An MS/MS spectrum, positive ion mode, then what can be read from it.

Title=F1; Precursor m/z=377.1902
70.0649;0.061 C4H8N+
86.0960;0.066 C5H12N+
105.0703;0.505 C8H9+
198.0911;0.068 C13H12NO+ loss of C10H13NO2
229.1336;1.000 C14H17N2O+ loss of C9H8O2
230.1373;0.113
240.1231;0.038
333.1964;0.831 C22H25N2O+ loss of CO2
334.1999;0.189
377.1855;0.130 C23H25N2O3+ (precursor)
-> Best ion formula, uncertain: C23H25N2O3+. Retention time: 20.8 min.

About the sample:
MS platform: maXis
Preparation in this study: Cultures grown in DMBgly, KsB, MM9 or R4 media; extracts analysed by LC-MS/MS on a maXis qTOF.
This injection: run type: medium control; medium: MM9
Study: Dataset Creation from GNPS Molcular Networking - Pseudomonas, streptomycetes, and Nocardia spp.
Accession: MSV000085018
